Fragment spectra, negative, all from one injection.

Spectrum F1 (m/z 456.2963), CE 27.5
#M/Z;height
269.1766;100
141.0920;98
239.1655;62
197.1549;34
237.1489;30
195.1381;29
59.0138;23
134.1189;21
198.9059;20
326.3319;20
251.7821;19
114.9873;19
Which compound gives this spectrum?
Candidate ion formulas, none certain: C24H42NO7- (60% of fragment height). If C24H42NO7-: peaks explained: 269.1766 C15H25O4-, 239.1655 C14H23O3-, 197.1549 C12H21O2-, 141.0920 C8H13O2-, 134.1189 C6H16NO2-, 59.0138 C2H3O2-. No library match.

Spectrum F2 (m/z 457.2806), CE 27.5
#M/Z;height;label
59.0138;100;C2H3O2-
339.2533;35;
297.2436;34;C18H33O3-
69.9107;9;
61.9882;8;
164.8363;6;
304.8241;4;
279.2314;4;
66.0144;4;
Annotation?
C24H41O8-; most likely C23H40O6 as [M+HCOO]-. No structure assigned. Estimated probability 0.71.
Possible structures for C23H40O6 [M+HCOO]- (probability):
CCCCCCC(CC=CCCCCCCCC(=O)OCC(=O)CO)OC(C)=O (in silico) 12%
not listed 88%

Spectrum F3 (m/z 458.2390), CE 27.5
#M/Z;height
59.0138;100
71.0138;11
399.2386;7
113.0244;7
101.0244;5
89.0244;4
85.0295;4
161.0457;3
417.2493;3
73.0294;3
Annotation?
Candidate ion formulas, none certain: C22H36NO9- (95% of fragment height). The first would be C22H37NO9 as [M-H]-. If C22H36NO9-: fragments: 399.2386 C21H35O7-, 113.0244 C5H5O3-, 101.0244 C4H5O3-, 89.0244 C3H5O3-, 85.0295 C4H5O2-, 71.0138 C3H3O2-, 59.0138 C2H3O2-. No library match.

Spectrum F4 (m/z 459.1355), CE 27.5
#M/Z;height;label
117.0194;100;C4H5O4-
73.0294;47;C3H5O2-
341.1087;15;C12H21O11-
59.0138;13;C2H3O2-
89.0244;10;C3H5O3-
71.0138;8;C3H3O2-
85.0295;7;C4H5O2-
118.0511;6;
179.0557;5;C6H11O6-
99.0089;5;C4H3O3-
119.0352;5;C4H7O4-
101.0245;4;C4H5O3-
191.0201;4;
113.0244;4;
61.9883;3;
191.0566;2;
116.9722;2;
342.1118;2;
Which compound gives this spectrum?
C16H27O15-; most likely C16H28O15 as [M-H]-. No structure assigned. Estimated probability 0.86.

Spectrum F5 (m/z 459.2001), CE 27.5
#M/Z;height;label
59.0138;100;C2H3O2-
71.0138;14;C3H3O2-
399.2386;11;
417.2496;10;
101.0245;9;C4H5O3-
113.0245;7;C5H5O3-
73.0295;7;C3H5O2-
85.0295;5;C4H5O2-
89.0245;5;C3H5O3-
131.0462;4;
161.0456;4;C6H9O5-
423.2243;3;
83.0139;2;
119.0349;2;
Best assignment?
Tentatively CCCCCCCCOC1OC(COC2OCC(O)C(O)C2O)C(O)C(O)C1O or a related isomer (C19H36O10, [M+Cl]-). Class: Fatty Acyls. Estimated probability 0.58.
Possible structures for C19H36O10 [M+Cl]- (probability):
CCCCCCCCOC1OC(COC2OCC(O)C(O)C2O)C(O)C(O)C1O 6%
CCCCCCCCOC1OC(CO)C(O)C(O)C1OC1OCC(O)C(O)C1O 6%
CCCCCCCCOC1OC(COC2OC(CO)C(O)C2O)C(O)C(O)C1O 4%
CCCCCCCCOC1OC(C(CO)OC2OC(CO)C(O)C2O)C(O)C1O 4%
not listed 80%

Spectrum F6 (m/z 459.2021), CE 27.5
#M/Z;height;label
59.0138;100;C2H3O2-
459.2019;22;C25H31O8- precursor
121.0295;14;C7H5O2-
399.1808;9;C23H27O6- (C2H4O2 lost)
342.1471;6;
417.1920;5;C23H29O7- (C2H2O lost)
384.1577;4;
165.0552;4;
375.1801;4;
444.1800;4;
357.1683;3;
147.0452;2;
360.1567;2;
Which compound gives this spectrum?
Tentatively Diacetoxy-1,7-bis-(4-hydroxy-3-methoxy-phenyl)heptane, COc1cc(CCC(CC(CCc2ccc(O)c(OC)c2)OC(C)=O)OC(C)=O)ccc1O or a related isomer (C25H32O8, [M-H]-). Estimated probability 0.52.
Possible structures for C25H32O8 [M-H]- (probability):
Diacetoxy-1,7-bis-(4-hydroxy-3-methoxy-phenyl)heptane, COc1cc(CCC(CC(CCc2ccc(O)c(OC)c2)OC(C)=O)OC(C)=O)ccc1O 29%
COc1cc(CC(COC(C)=O)C(COC(C)=O)Cc2ccc(OC)c(OC)c2)ccc1O (in silico) 4%
not listed 67%

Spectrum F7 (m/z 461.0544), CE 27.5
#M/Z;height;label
461.0545;100;C21H17O10S- precursor
366.0740;73;C20H14O7-•
292.0377;56;
307.0609;53;C18H11O5-
381.0974;49;C21H17O7- (SO3 lost)
321.0766;26;C19H13O5-
306.0531;20;C18H10O5-•
79.9573;10;
264.0423;10;
351.0505;7;C19H11O7-
291.0291;6;
367.0766;6;
290.0582;5;
305.0827;5;C19H13O4-
382.1008;5;
322.0828;5;
293.0410;4;
279.0657;3;C17H11O4-
80.9651;3;
308.0643;3;
293.0796;2;
263.0356;2;
236.0475;2;
276.0425;2;
354.0741;2;
446.0340;2;
What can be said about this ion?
Tentative composition C21H17O10S-. Estimated probability 0.68.

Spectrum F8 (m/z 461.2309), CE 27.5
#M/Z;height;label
293.2122;100;C18H29O3-
461.2313;45;C22H38O8P- precursor
78.9590;26;O3P-
113.0972;19;C7H13O-
167.0114;19;C4H8O5P-
110.9853;16;CH4O4P-
294.2154;8;
185.0219;5;C4H10O6P-
57.0344;4;C3H5O-
195.1387;3;
275.2011;3;
171.1026;3;
59.0137;3;
139.1131;2;
167.1081;2;
61.9883;2;
179.1081;2;
Annotation?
C22H38O8P-; most likely C22H39O8P as [M-H]-. No structure assigned. Class: Glycerophospholipids. Estimated probability 0.86.
Possible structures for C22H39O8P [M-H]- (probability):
CCC=CCC1OC1CC=CCCCCCCCC(=O)OCC(O)COP(=O)(O)OC (in silico) 15%
CCCCCC(=O)C=CC=CCCCCCCCC(=O)OCC(O)COP(=O)(O)OC (in silico) 7%
not listed 78%

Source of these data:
Study organism: Rostellularia procumbens
MS platform: Q Exactive
Title: Reference metabolome of Rostellularia procumbens, several tissues, redundant spectra removed
